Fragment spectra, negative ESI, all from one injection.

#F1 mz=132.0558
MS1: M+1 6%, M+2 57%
65.0133 <15%> "C3HN2- (C4H5N lost)"
67.0290 <65%> "C3H3N2- (C4H3N lost)"
78.9576 <5%>
81.0447 <15%>
91.0290 <100%> "C5H3N2- (C2H3N lost)"
98.9710 <6%>
105.0448 <41%> "C6H5N2- (HCN lost)"
120.1007 <6%>
132.0558 <79%> "C7H6N3- precursor"
Result: Tentative composition C7H6N3-. The call may need more than this one scan. Elutes at 5.5 min. CE 20.

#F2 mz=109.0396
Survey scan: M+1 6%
50.0024 <7%> "C3N- (C2H5NO lost)"
58.0286 <13%>
64.0180 <2%>
65.0133 <4%>
67.0290 <100%> "C3H3N2- (C2H2O lost)"
68.0130 <11%> "C3H2NO- (C2H3N lost)"
79.0291 <3%>
82.0287 <23%> "C4H4NO- (HCN lost)"
109.0397 <45%> "C5H5N2O- precursor"
Result: Tentative composition C5H5N2O-. The call may need more than this one scan. Elutes at 6.2 min. CE 20.

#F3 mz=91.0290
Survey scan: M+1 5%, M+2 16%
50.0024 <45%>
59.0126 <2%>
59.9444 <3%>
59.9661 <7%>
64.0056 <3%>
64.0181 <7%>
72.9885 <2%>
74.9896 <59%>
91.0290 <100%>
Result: Composition C5H3N2-; not identified further. A better scan would help confirm this. Elutes at 6.5 min. CE 20.

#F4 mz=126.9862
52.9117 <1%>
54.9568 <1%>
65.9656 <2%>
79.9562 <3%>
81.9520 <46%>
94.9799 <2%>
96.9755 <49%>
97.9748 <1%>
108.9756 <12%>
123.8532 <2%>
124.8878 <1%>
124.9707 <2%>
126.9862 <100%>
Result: Reads as inorganic or metal-containing ion. Elutes at 6.4 min. CE 20.

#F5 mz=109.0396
50.0024 <8%> "C3N- (C2H5NO lost)"
58.0287 <13%>
65.0133 <5%> "C3HN2- (C2H4O lost)"
66.9436 <3%>
67.0290 <100%> "C3H3N2- (C2H2O lost)"
68.0130 <14%> "C3H2NO- (C2H3N lost)"
76.9787 <5%>
78.1047 <4%>
81.0447 <5%> "C4H5N2- (CO lost)"
82.0287 <28%> "C4H4NO- (HCN lost)"
109.0397 <54%> "C5H5N2O- precursor"
Result: Tentative composition C5H5N2O-. The call may need more than this one scan. Elutes at 7.6 min. CE 20.

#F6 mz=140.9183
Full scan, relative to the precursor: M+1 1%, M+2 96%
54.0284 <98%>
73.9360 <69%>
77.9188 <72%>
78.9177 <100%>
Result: Reads as inorganic or metal-containing ion. Elutes at 7.7 min. CE 20.

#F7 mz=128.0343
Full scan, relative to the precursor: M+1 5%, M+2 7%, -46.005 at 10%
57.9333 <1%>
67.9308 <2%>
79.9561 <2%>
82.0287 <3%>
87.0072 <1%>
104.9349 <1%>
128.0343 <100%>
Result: Tentative composition C5H6NO3-. Elutes at 7.1 min. CE 20.

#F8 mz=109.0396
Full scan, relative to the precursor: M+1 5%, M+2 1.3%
50.0024 <5%> "C3N- (C2H5NO lost)"
58.0286 <10%>
64.0180 <3%>
65.0134 <4%>
67.0290 <100%> "C3H3N2- (C2H2O lost)"
68.0130 <6%> "C3H2NO- (C2H3N lost)"
76.9786 <4%>
82.0287 <21%> "C4H4NO- (HCN lost)"
109.0396 <44%> "C5H5N2O- precursor"
Result: Tentative composition C5H5N2O-. The call may need more than this one scan. Elutes at 6.9 min. CE 20.

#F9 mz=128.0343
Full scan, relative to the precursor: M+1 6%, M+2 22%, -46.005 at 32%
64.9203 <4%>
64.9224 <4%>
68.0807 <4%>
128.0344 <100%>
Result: Tentative composition C5H6NO3-. Elutes at 6.0 min. CE 20.

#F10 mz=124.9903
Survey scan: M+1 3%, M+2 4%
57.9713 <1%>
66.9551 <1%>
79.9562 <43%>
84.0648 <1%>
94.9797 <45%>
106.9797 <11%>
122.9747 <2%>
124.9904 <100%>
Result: Reads as inorganic or metal-containing ion. Elutes at 6.3 min. CE 20.

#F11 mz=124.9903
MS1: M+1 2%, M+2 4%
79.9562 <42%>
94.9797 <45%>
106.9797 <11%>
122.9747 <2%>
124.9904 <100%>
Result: Reads as inorganic or metal-containing ion. Elutes at 6.9 min. CE 20.

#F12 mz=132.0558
65.0134 <14%> "C3HN2- (C4H5N lost)"
67.0290 <43%> "C3H3N2- (C4H3N lost)"
81.0447 <14%>
91.0077 <13%>
91.0291 <100%> "C5H3N2- (C2H3N lost)"
105.0449 <28%> "C6H5N2- (HCN lost)"
132.0556 <82%> "C7H6N3- precursor"
Result: Tentative composition C7H6N3-. The call may need more than this one scan. Elutes at 6.4 min. CE 20.

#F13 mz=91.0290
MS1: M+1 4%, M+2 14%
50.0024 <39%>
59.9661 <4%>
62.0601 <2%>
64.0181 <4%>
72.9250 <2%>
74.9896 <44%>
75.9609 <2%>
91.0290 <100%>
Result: Composition C5H3N2-; not identified further. A better scan would help confirm this. Elutes at 5.8 min. CE 20.

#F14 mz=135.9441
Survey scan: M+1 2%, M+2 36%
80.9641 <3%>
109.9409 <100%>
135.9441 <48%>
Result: Reads as inorganic or metal-containing ion. Elutes at 7.1 min. CE 20.

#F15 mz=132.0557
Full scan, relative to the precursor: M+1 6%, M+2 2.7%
50.0023 <6%> "C3N- (C4H6N2 lost)"
53.9413 <3%>
64.0181 <9%> "C4H2N- (C3H4N2 lost)"
65.0132 <13%> "C3HN2- (C4H5N lost)"
67.0289 <56%> "C3H3N2- (C4H3N lost)"
77.0134 <5%> "C4HN2- (C3H5N lost)"
79.9858 <3%>
81.0446 <16%>
90.0337 <5%> "C6H4N- (CH2N2 lost)"
91.0290 <100%> "C5H3N2- (C2H3N lost)"
105.0447 <22%> "C6H5N2- (HCN lost)"
132.0557 <54%> "C7H6N3- precursor"
Result: Tentative composition C7H6N3-. The call may need more than this one scan. Elutes at 6.8 min. CE 20.

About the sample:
MS platform: Q Exactive
Sample: run type: pooled QC; method: data-dependent acquisition, negative mode, collision energy 20; chromatography: HILIC; SeQuant ZIC- pHILIC (150 x 2.1mm,5um); material: Marine particulate matter
Data set: Homarine catabolism: Isotope-tracing metabolomics experiments for cruise TN397
